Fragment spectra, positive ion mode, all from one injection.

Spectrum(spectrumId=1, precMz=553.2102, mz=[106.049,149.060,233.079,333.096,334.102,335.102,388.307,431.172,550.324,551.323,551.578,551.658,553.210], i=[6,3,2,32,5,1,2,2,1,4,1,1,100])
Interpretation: C28H34NaO10+; most likely C28H34O10 as [M+Na]+. No structure assigned. Eluted at 378 s.
Assigned peaks: 553.210 = C28H34NaO10+ (precursor) | 149.060 = C9H9O2+
Ranked candidates for C28H34O10 [M+Na]+: bis[2-(2-benzoyloxyethoxy)ethyl] hexanedioate, O=C(CCCCC(=O)OCCOCCOC(=O)c1ccccc1)OCCOCCOC(=O)c1ccccc1 (7%) | O=C(CCC(=O)OCCOCCOC(=O)c1ccccc1)OCCCOCCCOC(=O)c1ccccc1 (in silico) (4%) | none of these (89%)

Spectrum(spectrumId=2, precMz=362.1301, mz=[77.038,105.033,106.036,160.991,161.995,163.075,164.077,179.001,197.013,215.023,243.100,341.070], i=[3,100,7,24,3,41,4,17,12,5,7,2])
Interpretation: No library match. Formula: undetermined. Eluted at 380 s.

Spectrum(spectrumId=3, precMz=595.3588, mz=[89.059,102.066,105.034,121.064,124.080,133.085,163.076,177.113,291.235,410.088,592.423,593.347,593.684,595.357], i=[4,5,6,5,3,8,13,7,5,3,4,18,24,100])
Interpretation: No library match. Formula: undetermined. By mass alone: 89.059 C4H9O2+. Eluted at 384 s.

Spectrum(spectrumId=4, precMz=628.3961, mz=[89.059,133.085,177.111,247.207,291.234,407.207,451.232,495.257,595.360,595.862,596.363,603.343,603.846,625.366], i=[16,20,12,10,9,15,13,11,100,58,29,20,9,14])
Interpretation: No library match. Formula: undetermined. By mass alone: 89.059 C4H9O2+. Eluted at 390 s.

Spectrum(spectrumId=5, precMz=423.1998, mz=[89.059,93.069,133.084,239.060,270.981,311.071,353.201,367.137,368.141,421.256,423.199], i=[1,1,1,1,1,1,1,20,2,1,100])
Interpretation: C20H32NaO8+; most likely C20H32O8 as [M+Na]+. No structure assigned. Another ion of the same compound would help confirm this. Eluted at 393 s.
Assigned peaks: 423.199 = C20H32NaO8+ (precursor) | 367.137 = C16H24NaO8+ (C4H8 lost) | 311.071 = C12H16NaO8+ | 89.059 = C4H9O2+

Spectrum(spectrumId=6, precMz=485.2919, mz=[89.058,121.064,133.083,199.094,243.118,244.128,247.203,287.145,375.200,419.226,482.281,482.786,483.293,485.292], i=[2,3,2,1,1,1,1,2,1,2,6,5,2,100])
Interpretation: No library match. Formula: undetermined. By mass alone: 89.058 C4H9O2+. Eluted at 394 s.

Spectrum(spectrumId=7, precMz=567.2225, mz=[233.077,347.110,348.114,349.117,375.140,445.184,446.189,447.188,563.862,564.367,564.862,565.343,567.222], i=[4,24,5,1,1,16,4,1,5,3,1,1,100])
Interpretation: Best ion formula, uncertain: C29H36NaO10+. This scan alone may not settle the call. Eluted at 396 s.
Assigned peaks: 567.222 = C29H36NaO10+ (precursor) | 233.077 = C11H14NaO4+

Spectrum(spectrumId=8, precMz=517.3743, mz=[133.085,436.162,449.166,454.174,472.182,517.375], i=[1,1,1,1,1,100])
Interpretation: Best ion formula, uncertain: C26H54NaO8+. Another ion of the same compound would help confirm this. Eluted at 399 s.

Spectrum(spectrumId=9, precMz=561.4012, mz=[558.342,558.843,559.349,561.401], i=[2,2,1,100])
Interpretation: Best ion formula, uncertain: C28H58NaO9+. This scan alone may not settle the call. Eluted at 400 s.

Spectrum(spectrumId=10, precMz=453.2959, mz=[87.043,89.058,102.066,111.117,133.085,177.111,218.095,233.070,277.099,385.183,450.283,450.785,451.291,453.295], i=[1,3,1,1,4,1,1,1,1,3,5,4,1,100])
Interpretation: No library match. Formula: undetermined. By mass alone: 111.117 C8H15+, 87.043 C4H7O2+. Eluted at 401 s.

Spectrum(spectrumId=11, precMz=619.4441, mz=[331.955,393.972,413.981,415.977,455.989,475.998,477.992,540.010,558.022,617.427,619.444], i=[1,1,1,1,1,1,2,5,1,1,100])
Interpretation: Best ion formula, uncertain: C31H64NaO10+. Another ion of the same compound would help confirm this. Eluted at 407 s.

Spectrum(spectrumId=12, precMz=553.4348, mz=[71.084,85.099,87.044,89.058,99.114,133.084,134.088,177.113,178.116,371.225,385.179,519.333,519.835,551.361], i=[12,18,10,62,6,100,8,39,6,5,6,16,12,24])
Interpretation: Best ion formula, uncertain: C29H61O9+. This scan alone may not settle the call. Eluted at 411 s.
Assigned peaks: 371.225 = C16H35O9+ | 177.113 = C8H17O4+ | 133.084 = C6H13O3+ | 87.044 = C4H7O2+ | 71.084 = C5H11+
Ranked candidates for C29H60O9 [M+H]+: CCCCCCCCCCCCCOCCOCCOCCOCCOCCOCCOCCOCCO (23%) | CC(C)CCCCCCCCCCOCCOCCOCCOCCOCCOCCOCCOCCO (3%) | none of these (74%)

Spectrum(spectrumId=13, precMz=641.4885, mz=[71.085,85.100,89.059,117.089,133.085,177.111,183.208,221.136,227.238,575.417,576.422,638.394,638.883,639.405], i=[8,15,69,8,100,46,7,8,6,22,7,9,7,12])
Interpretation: Tentatively C13-Alcohol-10-ethoxylate, CCCCCCCCCCCCCOCCOCCOCCOCCOCCOCCOCCOCCOCCOCCO or a related isomer (C33H68O11, [M+H]+). Class: Organooxygen compounds. Eluted at 411 s.
Assigned peaks: 575.417 = C31H59O9+ (C2H10O2 lost) | 227.238 = C15H31O+ | 221.136 = C10H21O5+ | 177.111 = C8H17O4+ | 133.085 = C6H13O3+ | 89.059 = C4H9O2+ | 85.100 = C6H13+ | 71.085 = C5H11+
Ranked candidates for C33H68O11 [M+H]+: C13-Alcohol-10-ethoxylate, CCCCCCCCCCCCCOCCOCCOCCOCCOCCOCCOCCOCCOCCOCCO (34%) | CC(C)CCCCCCCCCCOCCOCCOCCOCCOCCOCCOCCOCCOCCOCCO (3%) | none of these (63%)

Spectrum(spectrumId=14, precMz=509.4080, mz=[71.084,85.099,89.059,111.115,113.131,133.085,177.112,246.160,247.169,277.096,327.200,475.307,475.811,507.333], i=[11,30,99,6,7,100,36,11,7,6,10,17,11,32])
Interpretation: Best ion formula, uncertain: C27H57O8+. Eluted at 413 s.
Assigned peaks: 327.200 = C14H31O8+ | 247.169 = C16H23O2+ | 113.131 = C8H17+
Ranked candidates for C27H56O8 [M+H]+: CCCCCCCCCCCCCOCCOCCOCCOCCOCCOCCOCCO (18%) | CC(C)CCCCCCCCCCOCCOCCOCCOCCOCCOCCOCCO (9%) | none of these (73%)

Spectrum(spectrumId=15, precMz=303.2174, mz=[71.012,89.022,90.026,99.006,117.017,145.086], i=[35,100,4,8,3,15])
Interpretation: Tentatively dibutyl 2-butoxybutanedioate, CCCCOC(=O)CC(OCCCC)C(=O)OCCCC (C16H30O5, [M+H]+). Eluted at 420 s.
Assigned peaks: 145.086 = C7H13O3+ | 99.006 = C4H3O3+ | 89.022 = C3H5O3+ | 71.012 = C3H3O2+
Ranked candidates for C16H30O5 [M+H]+: dibutyl 2-butoxybutanedioate, CCCCOC(=O)CC(OCCCC)C(=O)OCCCC (58%) | bis(2-methylpropyl) 2-(2-methylpropoxy)butanedioate, CC(C)COC(=O)CC(OCC(C)C)C(=O)OCC(C)C (9%) | none of these (33%)

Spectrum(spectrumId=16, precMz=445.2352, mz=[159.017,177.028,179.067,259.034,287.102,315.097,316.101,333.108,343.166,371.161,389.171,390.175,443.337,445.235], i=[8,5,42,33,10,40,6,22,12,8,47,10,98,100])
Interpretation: Best ion formula, uncertain: C20H39NaO7P+. Eluted at 421 s.
Assigned peaks: 445.235 = C20H39NaO7P+ (precursor) | 389.171 = C16H31NaO7P+ (C4H8 lost) | 371.161 = C16H29NaO6P+ (C4H10O lost) | 333.108 = C12H23NaO7P+ | 315.097 = C12H21NaO6P+ | 287.102 = C11H21NaO5P+ | 259.034 = C8H13NaO6P+ | 179.067 = C8H12NaO3+ | 177.028 = C4H11NaO4P+ | 159.017 = C4H9NaO3P+

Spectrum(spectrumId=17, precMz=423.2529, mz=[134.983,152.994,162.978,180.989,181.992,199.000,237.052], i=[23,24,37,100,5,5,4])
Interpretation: Tentatively dibutyl 2-dibutoxyphosphorylbutanedioate, CCCCOC(=O)CC(C(=O)OCCCC)P(=O)(OCCCC)OCCCC (C20H39O7P, [M+H]+). Class: Organic phosphonic acids and derivatives. Eluted at 422 s.
Assigned peaks: 237.052 = C8H14O6P+ | 199.000 = C4H8O7P+ | 180.989 = C4H6O6P+ | 162.978 = C4H4O5P+ | 152.994 = C3H6O5P+ | 134.983 = C3H4O4P+
Ranked candidates for C20H39O7P [M+H]+: dibutyl 2-dibutoxyphosphorylbutanedioate, CCCCOC(=O)CC(C(=O)OCCCC)P(=O)(OCCCC)OCCCC (64%) | none of these (36%)

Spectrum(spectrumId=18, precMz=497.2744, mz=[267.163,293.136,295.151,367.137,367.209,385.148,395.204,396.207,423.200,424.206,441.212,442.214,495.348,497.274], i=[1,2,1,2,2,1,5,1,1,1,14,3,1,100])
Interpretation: C24H42NaO9+; most likely C24H42O9 as [M+Na]+. No structure assigned. Another ion of the same compound would help confirm this. Eluted at 434 s.
Assigned peaks: 497.274 = C24H42NaO9+ (precursor) | 441.212 = C20H34NaO9+ (C4H8 lost) | 423.200 = C20H32NaO8+ (C4H10O lost) | 385.148 = C16H26NaO9+ | 367.137 = C16H24NaO8+ | 293.136 = C14H22NaO5+

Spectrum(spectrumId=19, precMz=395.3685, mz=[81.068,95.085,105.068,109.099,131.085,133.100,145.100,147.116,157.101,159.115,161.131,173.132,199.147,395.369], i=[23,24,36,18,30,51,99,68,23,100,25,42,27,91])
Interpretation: Best ion formula, uncertain: C29H47+. Class: Steroids and steroid derivatives. Eluted at 437 s.
Assigned peaks: 395.369 = C29H47+ (precursor) | 199.147 = C15H19+ | 173.132 = C13H17+ | 161.131 = C12H17+ | 159.115 = C12H15+ | 157.101 = C12H13+ | 147.116 = C11H15+ | 145.100 = C11H13+ | 133.100 = C10H13+ | 131.085 = C10H11+ | 95.085 = C7H11+ | 81.068 = C6H9+
Ranked candidates: Ikshusterol, CCC(CCC(C)C1CCC2C3C(O)C=C4CC(O)CCC4(C)C3CCC12C)C(C)C as [M+H-2H2O]+ (19%) | Stigmast-4-ene-3,6-diol, CCC(CCC(C)C1CCC2C3CC(O)C4=CC(O)CCC4(C)C3CCC12C)C(C)C as [M+H-2H2O]+ (4%) | CCC(CCC(C)C1CCC2C3C=CC4=CC=CCC4(C)C3CCC12C)C(C)C as [M+H]+ (4%) | none of these (73%)

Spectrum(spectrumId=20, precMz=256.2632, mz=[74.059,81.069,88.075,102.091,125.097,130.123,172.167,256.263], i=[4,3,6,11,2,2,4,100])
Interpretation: [M+H]+ of C16H33NO; probably amylamine-C11:0, CCCCCCCCCCC(=O)NCCCCC or a near isomer. Class: Fatty Acyls. Eluted at 439 s.
Assigned peaks: 256.263 = C16H34NO+ (precursor) | 130.123 = C7H16NO+ | 125.097 = C8H13O+ | 102.091 = C5H12NO+ | 88.075 = C4H10NO+ | 81.069 = C6H9+ | 74.059 = C3H8NO+

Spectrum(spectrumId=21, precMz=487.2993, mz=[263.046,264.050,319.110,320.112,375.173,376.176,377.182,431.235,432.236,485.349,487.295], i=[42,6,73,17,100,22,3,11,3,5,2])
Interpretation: Tentatively CC(C)(C)c1cc2c(c(C(C)(C)C)c1)OP(=O)(O)Oc1c(cc(C(C)(C)C)cc1C(C)(C)C)C2 (C29H43O4P, [M+H]+). Class: Organic phosphoric acids and derivatives. Eluted at 443 s.
Assigned peaks: 487.295 = C29H44O4P+ (precursor) | 431.235 = C25H36O4P+ (C4H8 lost) | 375.173 = C21H28O4P+ | 319.110 = C17H20O4P+ | 263.046 = C13H12O4P+
Ranked candidates for C29H43O4P [M+H]+: CC(C)(C)c1cc2c(c(C(C)(C)C)c1)OP(=O)(O)Oc1c(cc(C(C)(C)C)cc1C(C)(C)C)C2 (58%) | none of these (42%)

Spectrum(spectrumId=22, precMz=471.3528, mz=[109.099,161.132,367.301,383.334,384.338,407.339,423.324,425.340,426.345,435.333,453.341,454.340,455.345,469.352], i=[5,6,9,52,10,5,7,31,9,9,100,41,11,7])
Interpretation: Best ion formula, uncertain: C30H47O4+. This scan alone may not settle the call. Eluted at 444 s.
Assigned peaks: 453.341 = C30H45O3+ (H2O lost) | 425.340 = C29H45O2+ (CH2O2 lost) | 423.324 = C29H43O2+ (CH4O2 lost) | 383.334 = C27H43O+ (C3H4O3 lost) | 367.301 = C26H39O+ | 161.132 = C12H17+
Ranked candidates for C30H46O4 [M+H]+: CC1(C)CCC2(C)CCC3(C)C(=CC4OC(=O)CC5(C)C(C(C)(C)C(=O)O)CCC3(C)C45)C2C1 (7%) | enoxolone, CC1(C(=O)O)CCC2(C)CCC3(C)C(=CC(=O)C4C5(C)CCC(O)C(C)(C)C5CCC43C)C2C1 (3%) | none of these (90%)

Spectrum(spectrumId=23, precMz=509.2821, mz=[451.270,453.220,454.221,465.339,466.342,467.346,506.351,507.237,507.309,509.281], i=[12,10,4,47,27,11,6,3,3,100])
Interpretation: Best ion formula, uncertain: C29H43NaO4P+. Another ion of the same compound would help confirm this. Eluted at 445 s.

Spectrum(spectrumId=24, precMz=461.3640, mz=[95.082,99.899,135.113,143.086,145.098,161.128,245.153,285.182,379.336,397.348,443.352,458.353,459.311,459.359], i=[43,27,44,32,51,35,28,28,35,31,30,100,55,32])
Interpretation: Best ion formula, uncertain: C29H49O4+. Eluted at 451 s.

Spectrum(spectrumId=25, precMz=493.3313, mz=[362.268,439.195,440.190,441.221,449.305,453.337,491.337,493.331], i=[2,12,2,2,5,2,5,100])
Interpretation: Best ion formula, uncertain: C30H46NaO4+. Another ion of the same compound would help confirm this. Eluted at 455 s.

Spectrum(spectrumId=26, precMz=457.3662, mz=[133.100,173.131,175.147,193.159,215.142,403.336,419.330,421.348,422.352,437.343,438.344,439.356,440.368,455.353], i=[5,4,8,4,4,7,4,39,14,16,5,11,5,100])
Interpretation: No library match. Candidate ion formulas, none certain: C30H49O3+ (score 0.65, explains 90%); C28H50NaO3+ (score 0.09, explains 97%). If C30H49O3+: main product ions: 439.356 C30H47O2+, 421.348 C30H45O+, 403.336 C30H43+, 215.142 C15H19O+, 193.159 C13H21O+, 175.147 C13H19+, 173.131 C13H17+, 133.100 C10H13+. Mass differences fit H2O to 439.356, 2 H2O to 421.348. Eluted at 456 s.

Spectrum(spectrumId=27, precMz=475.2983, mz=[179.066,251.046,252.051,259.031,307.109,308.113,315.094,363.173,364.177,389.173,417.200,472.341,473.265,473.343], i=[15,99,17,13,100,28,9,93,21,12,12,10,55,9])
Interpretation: Tentatively bis(2,4-ditert-butylphenyl) hydrogen phosphate, CC(C)(C)c1ccc(OP(=O)(O)Oc2ccc(C(C)(C)C)cc2C(C)(C)C)c(C(C)(C)C)c1 (C28H43O4P, [M+H]+). This scan alone may not settle the call. Eluted at 457 s.
Assigned peaks: 363.173 = C20H28O4P+ | 307.109 = C16H20O4P+ | 251.046 = C12H12O4P+
Ranked candidates for C28H43O4P [M+H]+: bis(2,4-ditert-butylphenyl) hydrogen phosphate, CC(C)(C)c1ccc(OP(=O)(O)Oc2ccc(C(C)(C)C)cc2C(C)(C)C)c(C(C)(C)C)c1 (54%) | none of these (46%)

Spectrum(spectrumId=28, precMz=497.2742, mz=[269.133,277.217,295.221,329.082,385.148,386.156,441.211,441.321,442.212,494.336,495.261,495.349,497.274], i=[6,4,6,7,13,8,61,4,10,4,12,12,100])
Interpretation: Best ion formula, uncertain: C28H43NaO4P+. Another ion of the same compound would help confirm this. Eluted at 463 s.

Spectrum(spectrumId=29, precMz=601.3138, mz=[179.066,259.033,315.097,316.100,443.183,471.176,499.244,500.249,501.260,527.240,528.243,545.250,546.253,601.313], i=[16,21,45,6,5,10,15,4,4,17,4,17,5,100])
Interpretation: C28H51NaO10P+; most likely C28H51O10P as [M+Na]+. No structure assigned. This scan alone may not settle the call. Eluted at 467 s.
Assigned peaks: 601.313 = C28H51NaO10P+ (precursor) | 545.250 = C24H43NaO10P+ (C4H8 lost) | 527.240 = C24H41NaO9P+ (C4H10O lost) | 471.176 = C20H33NaO9P+ | 443.183 = C19H33NaO8P+

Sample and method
Sample origin: Homo sapiens
MS platform: maXis
Run details: treatment: after probiotic supplement; clinical group: pregnant; method: C18 RP-UHPLC, positive, Bruker maXis Impact; material: rectal swab
Project: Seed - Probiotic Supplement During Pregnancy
